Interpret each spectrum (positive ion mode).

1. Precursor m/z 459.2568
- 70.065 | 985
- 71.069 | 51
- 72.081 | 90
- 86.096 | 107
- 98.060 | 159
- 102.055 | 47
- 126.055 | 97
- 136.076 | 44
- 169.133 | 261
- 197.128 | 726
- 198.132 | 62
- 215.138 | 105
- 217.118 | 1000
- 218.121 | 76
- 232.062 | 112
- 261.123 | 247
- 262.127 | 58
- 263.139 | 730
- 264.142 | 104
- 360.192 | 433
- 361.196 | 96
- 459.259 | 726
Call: By mass alone: 169.133 C9H17N2O+, 126.055 C6H8NO2+, 98.060 C5H8NO+, 86.096 C5H12N+, 72.081 C4H10N+, 70.065 C4H8N+. RT = 1.3 min

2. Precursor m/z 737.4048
- 70.065 | 56 "C4H8N+"
- 86.061 | 103 "C4H8NO+"
- 88.076 | 41 "C4H10NO+"
- 89.108 | 45 "C4H13N2+"
- 98.060 | 92 "C5H8NO+"
- 105.102 | 86 "C4H13N2O+"
- 113.072 | 32 "C5H9N2O+"
- 114.055 | 31 "C5H8NO2+"
- 115.087 | 30 "C5H11N2O+"
- 131.082 | 80 "C5H11N2O2+"
- 219.062 | 49
- 227.068 | 33 "C10H7N6O+"
- 229.166 | 59 "C10H21N4O2+"
- 230.114 | 50 "C9H16N3O4+"
- 244.093 | 36 "C9H14N3O5+"
- 247.176 | 179 "C10H23N4O3+"
- 255.171 | 33 "C13H23N2O3+"
- 334.209 | 136 "C13H28N5O5+"
- 343.126 | 34 "C14H15N8O3+"
- 465.231 | 102 "C17H33N6O9+"
- 508.270 | 34
- 737.404 | 1000 "C30H57N8O13+ precursor"
Call: Ion C30H57N8O13+, likely [M+H]+ of C30H56N8O13; structure open. RT = 2.8 min

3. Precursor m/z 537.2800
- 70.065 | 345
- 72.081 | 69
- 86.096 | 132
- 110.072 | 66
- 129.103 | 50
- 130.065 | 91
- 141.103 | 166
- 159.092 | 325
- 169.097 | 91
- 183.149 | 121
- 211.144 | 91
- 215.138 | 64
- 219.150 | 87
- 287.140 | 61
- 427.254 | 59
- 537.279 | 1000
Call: By mass alone: 169.097 C8H13N2O2+, 159.092 C10H11N2+, 141.103 C7H13N2O+, 130.065 C9H8N+, 86.096 C5H12N+, 70.065 C4H8N+. RT = 4.1 min

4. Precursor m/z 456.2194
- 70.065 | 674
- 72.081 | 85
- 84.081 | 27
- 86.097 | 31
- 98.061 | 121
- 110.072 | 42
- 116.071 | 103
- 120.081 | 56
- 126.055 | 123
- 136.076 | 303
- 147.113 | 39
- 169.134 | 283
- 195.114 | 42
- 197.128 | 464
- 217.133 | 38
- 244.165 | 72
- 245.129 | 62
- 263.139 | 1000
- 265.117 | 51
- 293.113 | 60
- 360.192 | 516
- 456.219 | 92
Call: By mass alone: 169.134 C9H17N2O+, 136.076 C8H10NO+, 126.055 C6H8NO2+, 116.071 C5H10NO2+, 72.081 C4H10N+, 70.065 C4H8N+. RT = 4.2 min

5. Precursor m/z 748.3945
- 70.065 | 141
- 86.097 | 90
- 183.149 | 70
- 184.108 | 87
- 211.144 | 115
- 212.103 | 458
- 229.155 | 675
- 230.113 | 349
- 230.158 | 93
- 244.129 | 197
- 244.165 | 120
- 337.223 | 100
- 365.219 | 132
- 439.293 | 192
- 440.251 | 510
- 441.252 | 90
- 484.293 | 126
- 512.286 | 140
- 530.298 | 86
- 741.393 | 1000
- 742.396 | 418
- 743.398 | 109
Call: By mass alone: 70.065 C4H8N+. RT = 4.3 min

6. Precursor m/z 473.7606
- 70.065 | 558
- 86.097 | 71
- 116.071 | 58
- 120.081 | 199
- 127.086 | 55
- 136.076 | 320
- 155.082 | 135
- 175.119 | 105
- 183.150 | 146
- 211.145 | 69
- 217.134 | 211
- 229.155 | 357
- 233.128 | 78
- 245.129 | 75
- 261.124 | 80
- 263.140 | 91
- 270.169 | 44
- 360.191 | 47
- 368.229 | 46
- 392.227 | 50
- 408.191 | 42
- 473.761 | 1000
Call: By mass alone: 155.082 C7H11N2O2+, 136.076 C8H10NO+, 127.086 C6H11N2O+, 120.081 C8H10N+, 116.071 C5H10NO2+, 86.097 C5H12N+, 70.065 C4H8N+. RT = 4.3 min

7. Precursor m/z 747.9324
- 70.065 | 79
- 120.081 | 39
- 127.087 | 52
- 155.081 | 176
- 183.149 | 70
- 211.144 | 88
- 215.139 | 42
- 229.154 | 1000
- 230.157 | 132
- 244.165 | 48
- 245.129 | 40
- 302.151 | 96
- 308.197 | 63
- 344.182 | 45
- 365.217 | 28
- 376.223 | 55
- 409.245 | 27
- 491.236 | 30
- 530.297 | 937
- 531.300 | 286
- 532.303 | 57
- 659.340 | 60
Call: By mass alone: 155.081 C7H11N2O2+, 127.087 C6H11N2O+, 70.065 C4H8N+. RT = 4.5 min

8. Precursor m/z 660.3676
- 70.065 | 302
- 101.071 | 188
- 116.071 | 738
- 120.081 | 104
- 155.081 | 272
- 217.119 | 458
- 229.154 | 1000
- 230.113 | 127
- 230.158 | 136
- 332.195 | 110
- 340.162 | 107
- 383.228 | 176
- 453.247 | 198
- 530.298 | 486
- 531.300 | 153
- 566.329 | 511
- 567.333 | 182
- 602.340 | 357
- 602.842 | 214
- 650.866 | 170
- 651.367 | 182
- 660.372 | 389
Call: By mass alone: 155.081 C7H11N2O2+, 120.081 C8H10N+, 116.071 C5H10NO2+, 101.071 C4H9N2O+, 70.065 C4H8N+. RT = 4.8 min

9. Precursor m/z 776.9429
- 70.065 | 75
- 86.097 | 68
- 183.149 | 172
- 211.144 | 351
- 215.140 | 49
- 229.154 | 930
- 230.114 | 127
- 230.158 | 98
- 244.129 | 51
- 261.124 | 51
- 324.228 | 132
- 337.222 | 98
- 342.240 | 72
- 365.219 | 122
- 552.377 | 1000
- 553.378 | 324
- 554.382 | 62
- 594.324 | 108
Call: By mass alone: 86.097 C5H12N+, 70.065 C4H8N+. RT = 5.2 min

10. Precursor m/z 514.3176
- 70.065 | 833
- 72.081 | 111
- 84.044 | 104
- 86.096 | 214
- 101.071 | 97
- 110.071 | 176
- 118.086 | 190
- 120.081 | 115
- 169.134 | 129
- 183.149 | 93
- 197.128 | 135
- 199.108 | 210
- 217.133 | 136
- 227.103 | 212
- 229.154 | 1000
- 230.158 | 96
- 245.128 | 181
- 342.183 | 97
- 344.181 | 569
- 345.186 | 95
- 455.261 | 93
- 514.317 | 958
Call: By mass alone: 169.134 C9H17N2O+, 120.081 C8H10N+, 118.086 C5H12NO2+, 110.071 C5H8N3+, 101.071 C4H9N2O+, 86.096 C5H12N+, 84.044 C4H6NO+, 72.081 C4H10N+, 70.065 C4H8N+. RT = 5.4 min

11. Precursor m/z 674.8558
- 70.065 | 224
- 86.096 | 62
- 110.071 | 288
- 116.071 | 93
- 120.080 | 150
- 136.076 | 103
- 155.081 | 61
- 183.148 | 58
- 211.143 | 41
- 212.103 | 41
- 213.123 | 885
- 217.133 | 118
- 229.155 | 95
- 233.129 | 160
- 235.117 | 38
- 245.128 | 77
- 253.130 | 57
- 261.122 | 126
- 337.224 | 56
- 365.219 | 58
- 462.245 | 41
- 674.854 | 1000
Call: By mass alone: 136.076 C8H10NO+, 120.080 C8H10N+, 116.071 C5H10NO2+, 110.071 C5H8N3+, 86.096 C5H12N+, 70.065 C4H8N+. RT = 5.8 min

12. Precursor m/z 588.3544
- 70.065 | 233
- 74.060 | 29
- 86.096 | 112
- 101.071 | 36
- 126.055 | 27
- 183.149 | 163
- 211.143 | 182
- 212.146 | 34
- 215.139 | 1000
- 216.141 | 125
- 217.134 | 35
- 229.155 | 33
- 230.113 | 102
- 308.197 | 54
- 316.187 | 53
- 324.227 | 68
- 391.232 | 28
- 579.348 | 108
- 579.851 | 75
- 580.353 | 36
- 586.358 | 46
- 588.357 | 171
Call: By mass alone: 86.096 C5H12N+, 70.065 C4H8N+. RT = 5.8 min

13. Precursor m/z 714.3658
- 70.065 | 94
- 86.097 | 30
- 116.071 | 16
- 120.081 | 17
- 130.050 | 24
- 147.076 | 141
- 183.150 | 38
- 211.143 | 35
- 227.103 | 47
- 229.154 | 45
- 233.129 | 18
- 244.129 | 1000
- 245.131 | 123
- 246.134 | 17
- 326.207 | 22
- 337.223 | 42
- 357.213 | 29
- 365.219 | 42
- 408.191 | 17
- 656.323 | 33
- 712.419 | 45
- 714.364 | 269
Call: By mass alone: 147.076 C5H11N2O3+, 70.065 C4H8N+. RT = 5.8 min

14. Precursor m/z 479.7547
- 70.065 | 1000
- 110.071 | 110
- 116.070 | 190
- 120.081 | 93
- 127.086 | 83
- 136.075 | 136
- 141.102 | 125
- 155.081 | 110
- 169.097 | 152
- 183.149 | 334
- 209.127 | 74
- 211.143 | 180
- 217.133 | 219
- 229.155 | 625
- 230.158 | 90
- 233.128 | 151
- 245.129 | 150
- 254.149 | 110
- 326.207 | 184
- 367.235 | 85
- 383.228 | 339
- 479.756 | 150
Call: By mass alone: 169.097 C8H13N2O2+, 155.081 C7H11N2O2+, 136.075 C8H10NO+, 127.086 C6H11N2O+, 120.081 C8H10N+, 116.070 C5H10NO2+, 110.071 C5H8N3+, 70.065 C4H8N+. RT = 5.9 min

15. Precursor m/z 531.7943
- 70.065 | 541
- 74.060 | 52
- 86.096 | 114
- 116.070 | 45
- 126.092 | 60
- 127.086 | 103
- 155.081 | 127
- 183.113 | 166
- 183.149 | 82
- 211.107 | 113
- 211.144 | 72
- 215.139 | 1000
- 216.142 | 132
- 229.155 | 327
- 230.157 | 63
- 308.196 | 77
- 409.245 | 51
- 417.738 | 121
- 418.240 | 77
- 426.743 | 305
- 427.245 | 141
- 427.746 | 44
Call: By mass alone: 155.081 C7H11N2O2+, 127.086 C6H11N2O+, 126.092 C7H12NO+, 86.096 C5H12N+, 74.060 C3H8NO+, 70.065 C4H8N+. RT = 6.0 min

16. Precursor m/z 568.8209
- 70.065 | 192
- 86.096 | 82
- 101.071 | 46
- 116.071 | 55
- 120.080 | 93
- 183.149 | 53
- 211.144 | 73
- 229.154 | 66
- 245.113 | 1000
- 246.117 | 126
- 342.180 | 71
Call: By mass alone: 116.071 C5H10NO2+, 86.096 C5H12N+, 70.065 C4H8N+. RT = 6.4 min

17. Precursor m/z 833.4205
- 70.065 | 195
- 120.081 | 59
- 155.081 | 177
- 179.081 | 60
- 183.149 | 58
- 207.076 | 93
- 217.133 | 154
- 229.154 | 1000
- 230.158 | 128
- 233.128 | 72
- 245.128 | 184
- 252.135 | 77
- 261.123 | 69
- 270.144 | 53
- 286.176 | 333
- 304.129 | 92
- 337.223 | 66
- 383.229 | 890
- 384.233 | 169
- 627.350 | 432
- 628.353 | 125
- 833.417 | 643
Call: By mass alone: 120.081 C8H10N+, 70.065 C4H8N+. RT = 6.4 min

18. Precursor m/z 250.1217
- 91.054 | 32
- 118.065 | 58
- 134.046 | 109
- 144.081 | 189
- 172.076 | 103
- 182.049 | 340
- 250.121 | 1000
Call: Mass differences fit C6H6 to 172.076. By mass alone: 144.081 C10H10N+, 118.065 C8H8N+. RT = 6.6 min

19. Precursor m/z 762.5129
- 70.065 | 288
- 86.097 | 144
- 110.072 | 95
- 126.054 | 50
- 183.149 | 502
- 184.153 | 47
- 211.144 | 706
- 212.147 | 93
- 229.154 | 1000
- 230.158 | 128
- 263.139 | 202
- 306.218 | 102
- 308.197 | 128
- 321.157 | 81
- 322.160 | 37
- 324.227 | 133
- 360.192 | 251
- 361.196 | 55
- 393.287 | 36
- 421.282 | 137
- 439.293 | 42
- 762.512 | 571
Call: By mass alone: 110.072 C5H8N3+, 86.097 C5H12N+, 70.065 C4H8N+. RT = 7.0 min

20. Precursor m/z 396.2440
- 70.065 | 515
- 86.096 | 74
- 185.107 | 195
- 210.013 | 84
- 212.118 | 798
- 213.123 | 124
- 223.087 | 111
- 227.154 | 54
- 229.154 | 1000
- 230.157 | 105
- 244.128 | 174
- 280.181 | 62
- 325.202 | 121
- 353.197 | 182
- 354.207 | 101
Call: By mass alone: 86.096 C5H12N+, 70.065 C4H8N+. RT = 7.3 min

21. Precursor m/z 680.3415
- 70.066 | 153 "C4H8N+"
- 116.071 | 138 "C5H10NO2+"
- 183.149 | 304
- 211.144 | 200 "C11H19N2O2+"
- 214.062 | 48
- 229.155 | 97
- 232.071 | 55 "C11H10N3O3+"
- 242.055 | 104 "C10H6N6O2+•"
- 260.066 | 90
- 308.151 | 48 "C17H18N5O+"
- 309.135 | 96 "C17H17N4O2+"
- 326.207 | 189 "C16H28N3O4+"
- 327.145 | 1000 "C17H19N4O3+"
- 328.148 | 164
- 355.141 | 284 "C18H19N4O4+"
- 356.144 | 58
- 565.277 | 109 "C29H37N6O6+"
- 680.338 | 245 "C34H46N7O8+ precursor"
Call: Tentative composition C34H46N7O8+. RT = 7.4 min

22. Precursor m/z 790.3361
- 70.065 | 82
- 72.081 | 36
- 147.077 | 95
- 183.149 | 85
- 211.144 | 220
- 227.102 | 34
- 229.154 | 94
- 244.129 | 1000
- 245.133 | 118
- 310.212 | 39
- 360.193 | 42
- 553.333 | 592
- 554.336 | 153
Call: By mass alone: 147.077 C5H11N2O3+, 70.065 C4H8N+. RT = 7.5 min

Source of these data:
Species: Burkholderia
MS platform: impact
Preparation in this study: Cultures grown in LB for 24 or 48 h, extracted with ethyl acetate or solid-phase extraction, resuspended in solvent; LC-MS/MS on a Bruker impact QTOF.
Time: 48 h
Extract: solid-phase extraction
Medium: LB
Strain: Burkholderia ambifaria H14274
Dataset: Burkholderia trimethoprim LB
